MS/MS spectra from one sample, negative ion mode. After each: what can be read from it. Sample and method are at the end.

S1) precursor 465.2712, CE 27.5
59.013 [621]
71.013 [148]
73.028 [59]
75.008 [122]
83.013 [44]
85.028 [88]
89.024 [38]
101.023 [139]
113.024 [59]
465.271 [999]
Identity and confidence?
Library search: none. Ranked ion formulas (unconfirmed): C23H37N4O6- 0.27.

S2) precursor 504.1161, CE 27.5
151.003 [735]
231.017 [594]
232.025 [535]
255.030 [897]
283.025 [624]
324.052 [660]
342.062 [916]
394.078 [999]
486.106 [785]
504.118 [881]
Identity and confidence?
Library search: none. Formula: undetermined. Mass differences fit H2O to 486.106, C6H12O6 to 324.052.

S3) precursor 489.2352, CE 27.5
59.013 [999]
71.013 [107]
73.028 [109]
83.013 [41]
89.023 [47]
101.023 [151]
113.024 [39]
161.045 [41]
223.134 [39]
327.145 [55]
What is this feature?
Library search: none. Ranked ion formulas (unconfirmed): C24H33N4O7- 0.13.

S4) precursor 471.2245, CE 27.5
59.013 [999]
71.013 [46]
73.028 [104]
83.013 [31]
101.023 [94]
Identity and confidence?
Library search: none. Ranked ion formulas (unconfirmed): C24H31N4O6- 0.18.

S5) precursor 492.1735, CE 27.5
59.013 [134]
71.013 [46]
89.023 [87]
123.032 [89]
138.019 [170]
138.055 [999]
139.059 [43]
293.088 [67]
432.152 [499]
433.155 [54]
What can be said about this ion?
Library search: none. Formula: undetermined. Mass differences fit C2H4O2 to 432.152.

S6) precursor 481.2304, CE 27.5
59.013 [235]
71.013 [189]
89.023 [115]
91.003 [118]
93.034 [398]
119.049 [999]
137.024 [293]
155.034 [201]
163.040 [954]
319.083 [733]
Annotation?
Best ion formula, uncertain: C21H37O12-. This spectrum alone may not be enough to confirm it.

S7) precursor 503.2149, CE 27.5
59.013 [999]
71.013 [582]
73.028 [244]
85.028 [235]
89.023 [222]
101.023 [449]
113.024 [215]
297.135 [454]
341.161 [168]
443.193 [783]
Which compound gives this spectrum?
Best ion formula, uncertain: C23H35O12-. This spectrum alone may not be enough to confirm it.

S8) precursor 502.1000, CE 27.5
125.023 [108]
137.024 [297]
151.003 [176]
164.035 [400] <C8H6NO3->
269.046 [123] <C15H9O5->
285.041 [235] <C15H9O6->
298.072 [109] <C16H12NO5->
308.057 [241] <C17H10NO5->
326.068 [999] <C17H12NO6->
502.100 [239] <precursor>
What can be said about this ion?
Ion C23H20NO12-, likely [M-H]- of C23H21NO12; structure open. (p = 0.70).

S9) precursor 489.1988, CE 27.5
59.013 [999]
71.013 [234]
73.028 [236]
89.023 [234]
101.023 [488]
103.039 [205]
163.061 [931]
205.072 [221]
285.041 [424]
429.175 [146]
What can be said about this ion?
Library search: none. Ranked ion formulas (unconfirmed): C23H29N4O8- 0.14.

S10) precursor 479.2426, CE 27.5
59.013 [106]
78.958 [178]
110.984 [114]
185.022 [100] <C4H10O6P->
197.118 [131] <C11H17O3->
211.134 [186] <C12H19O3->
293.213 [142] <C18H29O3->
311.223 [999] <C18H31O4->
312.226 [145]
479.243 [592] <precursor>
What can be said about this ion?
Ion C22H40O9P-, likely [M-H]- of C22H41O9P; structure open. (p = 0.73).
Chance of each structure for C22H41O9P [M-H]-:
- CCCCCC1OC1CC1OC1CCCCCCCC(=O)OCC(O)COP(=O)(O)OC (in silico), p=0.15
- something else, p=0.85

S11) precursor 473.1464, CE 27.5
59.013 [999]
71.013 [611]
111.044 [277]
121.029 [340]
139.040 [403] <C7H7O3->
256.111 [321] <C16H16O3-•>
313.146 [735] <C19H21O4->
341.140 [477] <C20H21O5->
385.167 [462] <C22H25O6- (C2O4 lost)>
429.214 [315]
What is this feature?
Ion C24H25O10-, likely [M-H]- of C24H26O10; structure open. (p = 0.94).

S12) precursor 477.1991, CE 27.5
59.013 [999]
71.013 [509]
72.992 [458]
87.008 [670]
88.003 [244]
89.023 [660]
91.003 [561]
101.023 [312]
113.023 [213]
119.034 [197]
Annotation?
Composition C21H33O12-; not identified further.

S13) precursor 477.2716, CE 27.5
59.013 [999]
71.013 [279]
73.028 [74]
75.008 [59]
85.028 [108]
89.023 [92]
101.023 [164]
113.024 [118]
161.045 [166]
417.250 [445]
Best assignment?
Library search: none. Ranked ion formulas (unconfirmed): C24H37N4O6- 0.12. Mass differences fit C2H4O2 to 417.250.

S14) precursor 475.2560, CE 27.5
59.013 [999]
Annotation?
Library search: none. Ranked ion formulas (unconfirmed): C24H35N4O6- 0.13.

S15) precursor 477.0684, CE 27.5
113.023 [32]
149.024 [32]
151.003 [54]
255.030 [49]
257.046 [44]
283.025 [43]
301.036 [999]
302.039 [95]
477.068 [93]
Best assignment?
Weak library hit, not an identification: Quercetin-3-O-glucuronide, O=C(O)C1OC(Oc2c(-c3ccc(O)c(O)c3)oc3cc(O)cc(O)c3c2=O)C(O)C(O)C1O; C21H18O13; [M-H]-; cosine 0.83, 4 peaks. Formula: undetermined. Mass differences fit C6H8O6 to 301.036.

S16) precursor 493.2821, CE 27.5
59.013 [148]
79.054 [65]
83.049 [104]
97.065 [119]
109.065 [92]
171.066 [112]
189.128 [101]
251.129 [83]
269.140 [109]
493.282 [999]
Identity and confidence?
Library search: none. Ranked ion formulas (unconfirmed): C28H37N4O4- 0.21.

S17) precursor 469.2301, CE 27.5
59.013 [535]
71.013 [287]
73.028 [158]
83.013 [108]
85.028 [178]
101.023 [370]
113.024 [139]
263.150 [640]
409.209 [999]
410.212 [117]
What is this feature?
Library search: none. Ranked ion formulas (unconfirmed): C21H33N4O8- 0.14. Mass differences fit C2H4O2 to 409.209.

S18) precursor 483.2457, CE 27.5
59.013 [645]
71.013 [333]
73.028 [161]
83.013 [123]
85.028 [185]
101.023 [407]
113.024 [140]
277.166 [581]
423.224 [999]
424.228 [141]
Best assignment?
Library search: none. Ranked ion formulas (unconfirmed): C22H35N4O8- 0.13. Mass differences fit C2H4O2 to 423.224.

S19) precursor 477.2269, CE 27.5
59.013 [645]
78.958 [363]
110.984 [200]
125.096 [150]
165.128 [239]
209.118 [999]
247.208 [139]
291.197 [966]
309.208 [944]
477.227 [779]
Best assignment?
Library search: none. Formula: undetermined.

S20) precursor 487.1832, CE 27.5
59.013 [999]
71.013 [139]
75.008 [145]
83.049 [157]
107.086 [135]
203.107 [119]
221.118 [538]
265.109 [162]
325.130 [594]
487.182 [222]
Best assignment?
Ion C22H31O12-, likely [M-H]- of C22H32O12; structure open.

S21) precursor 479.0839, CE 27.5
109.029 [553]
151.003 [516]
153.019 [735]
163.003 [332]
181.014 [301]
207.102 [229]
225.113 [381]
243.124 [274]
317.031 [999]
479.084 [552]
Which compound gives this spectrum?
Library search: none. Formula: undetermined. Mass differences fit C6H10O5 to 317.031.

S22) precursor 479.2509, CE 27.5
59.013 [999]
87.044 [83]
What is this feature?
Best ion formula, uncertain: C22H39O11-.

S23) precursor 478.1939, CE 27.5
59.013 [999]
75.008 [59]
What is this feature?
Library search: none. Formula: undetermined.

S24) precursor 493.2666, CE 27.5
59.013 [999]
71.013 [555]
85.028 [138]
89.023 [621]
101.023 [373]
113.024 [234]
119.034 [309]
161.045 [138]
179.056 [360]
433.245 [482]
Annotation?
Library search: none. Ranked ion formulas (unconfirmed): C24H37N4O7- 0.11. Mass differences fit C2H4O2 to 433.245.

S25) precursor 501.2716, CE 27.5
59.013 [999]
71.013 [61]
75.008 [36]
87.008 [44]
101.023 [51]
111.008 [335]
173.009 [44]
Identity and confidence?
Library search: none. Ranked ion formulas (unconfirmed): C26H37N4O6- 0.11.

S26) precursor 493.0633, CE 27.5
59.013 [167]
139.003 [319]
151.003 [222]
163.003 [253]
178.998 [162]
181.014 [232] <C8H5O5->
271.025 [158]
299.020 [276]
317.031 [999] <C15H9O8->
493.063 [160] <precursor>
Which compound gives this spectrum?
[M-H]- of C21H18O14; a weak lead is Myricetin 3-glucuronide, O=C(O)C1OC(Oc2c(-c3cc(O)c(O)c(O)c3)oc3cc(O)cc(O)c3c2=O)C(O)C(O)C1O or something close to it. (p = 0.51).

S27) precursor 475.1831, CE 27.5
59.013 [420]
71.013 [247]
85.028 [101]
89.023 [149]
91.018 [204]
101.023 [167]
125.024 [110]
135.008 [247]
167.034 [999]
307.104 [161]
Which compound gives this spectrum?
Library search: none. Ranked ion formulas (unconfirmed): C22H27N4O8- 0.18.

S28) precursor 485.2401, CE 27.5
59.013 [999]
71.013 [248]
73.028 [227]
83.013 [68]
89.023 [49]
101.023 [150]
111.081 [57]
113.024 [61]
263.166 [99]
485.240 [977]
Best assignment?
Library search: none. Ranked ion formulas (unconfirmed): C25H33N4O6- 0.28.

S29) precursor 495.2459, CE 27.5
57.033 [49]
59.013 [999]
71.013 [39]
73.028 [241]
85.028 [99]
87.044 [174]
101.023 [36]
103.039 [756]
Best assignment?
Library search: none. Ranked ion formulas (unconfirmed): C23H35N4O8- 0.11.

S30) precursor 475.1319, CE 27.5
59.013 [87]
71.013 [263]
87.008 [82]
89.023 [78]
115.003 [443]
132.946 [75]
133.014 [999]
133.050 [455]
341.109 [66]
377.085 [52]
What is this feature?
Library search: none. Ranked ion formulas (unconfirmed): C17H23N4O12- 0.18.

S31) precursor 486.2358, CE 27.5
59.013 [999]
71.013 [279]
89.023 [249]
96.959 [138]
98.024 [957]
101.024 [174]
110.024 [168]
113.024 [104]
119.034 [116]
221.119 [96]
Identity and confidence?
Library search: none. Formula: undetermined.

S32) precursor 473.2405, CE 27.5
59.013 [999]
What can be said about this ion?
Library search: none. Ranked ion formulas (unconfirmed): C24H33N4O6- 0.17.

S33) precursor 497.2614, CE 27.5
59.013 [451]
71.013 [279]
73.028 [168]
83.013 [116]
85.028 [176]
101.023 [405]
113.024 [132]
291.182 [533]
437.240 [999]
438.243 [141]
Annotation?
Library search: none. Ranked ion formulas (unconfirmed): C23H37N4O8- 0.13. Mass differences fit C2H4O2 to 437.240.

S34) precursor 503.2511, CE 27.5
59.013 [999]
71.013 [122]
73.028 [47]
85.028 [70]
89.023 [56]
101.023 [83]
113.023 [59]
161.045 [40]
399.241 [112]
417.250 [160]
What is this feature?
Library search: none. Ranked ion formulas (unconfirmed): C25H35N4O7- 0.13.

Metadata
Organism listed for the study: Causonis japonica
Acquired on: Q Exactive
Project: Reference metabolome of Causonis japonica, several tissues, redundant spectra removed
